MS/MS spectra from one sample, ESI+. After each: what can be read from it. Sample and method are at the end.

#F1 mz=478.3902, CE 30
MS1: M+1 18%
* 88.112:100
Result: The ion is C29H52NO4+. Class: Steroids and steroid derivatives. A better scan would help confirm this. RT 532 s.
Assigned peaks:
  m/z 88.112 C5H14N+

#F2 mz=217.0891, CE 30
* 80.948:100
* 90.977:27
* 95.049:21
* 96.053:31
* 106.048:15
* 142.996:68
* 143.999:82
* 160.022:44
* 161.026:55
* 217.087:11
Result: Precursor loses C4H8 to 161.026. Fragments with one fitting formula: 95.049 C6H7O+. No formula scored well. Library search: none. RT 533 s.

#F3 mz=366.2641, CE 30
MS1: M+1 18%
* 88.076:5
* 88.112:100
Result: Best ion formula, uncertain: C21H36NO4+. RT 534 s.
Assigned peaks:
  m/z 88.112 C5H14N+
  m/z 88.076 C4H10NO+

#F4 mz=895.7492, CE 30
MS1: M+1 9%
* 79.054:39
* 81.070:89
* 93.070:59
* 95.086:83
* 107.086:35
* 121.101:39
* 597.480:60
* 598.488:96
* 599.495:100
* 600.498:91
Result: Fragments with one fitting formula: 121.101 C9H13+, 107.086 C8H11+, 95.086 C7H11+, 93.070 C7H9+, 81.070 C6H9+, 79.054 C6H7+. No formula scored well. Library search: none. RT 535 s.

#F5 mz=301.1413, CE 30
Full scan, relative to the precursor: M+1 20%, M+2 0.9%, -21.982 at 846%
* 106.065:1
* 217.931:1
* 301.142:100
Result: Best ion formula, uncertain: C16H22NaO4+. A better scan would help confirm this. RT 536 s.

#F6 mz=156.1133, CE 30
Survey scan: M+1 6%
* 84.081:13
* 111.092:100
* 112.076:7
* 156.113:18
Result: C7H14N3O+; most likely C7H13N3O as [M+H]+. No structure assigned. Class: Carboxylic acids and derivatives. RT 538 s.
Assigned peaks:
  m/z 156.113 C7H14N3O+ precursor
  m/z 112.076 C6H10NO+ loss of CH4N2
  m/z 111.092 C6H11N2+ loss of CH3NO
  m/z 84.081 C5H10N+ loss of C2H4N2O

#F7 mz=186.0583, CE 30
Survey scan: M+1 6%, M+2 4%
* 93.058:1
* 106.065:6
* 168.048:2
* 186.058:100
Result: Best ion formula, uncertain: C8H12NO2S+. The call may need more than this one scan. RT 539 s.
Assigned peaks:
  m/z 186.058 C8H12NO2S+ precursor
  m/z 168.048 C8H10NOS+ loss of H2O
  m/z 106.065 C7H8N+ loss of CH4O2S
  m/z 93.058 C6H7N+•

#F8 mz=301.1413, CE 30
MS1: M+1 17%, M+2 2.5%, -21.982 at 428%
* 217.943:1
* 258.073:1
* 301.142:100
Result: Best ion formula, uncertain: C16H22NaO4+. A better scan would help confirm this. RT 541 s.

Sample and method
Source: Arabidopsis thaliana
MS platform: Thermo Q Exactive HF hybrid Orbitrap
Method: lipidomics, CSH C18, positive mode
Material: plant tissue
Title: Arabidopsis Nit1 knockout metabolomics
Repository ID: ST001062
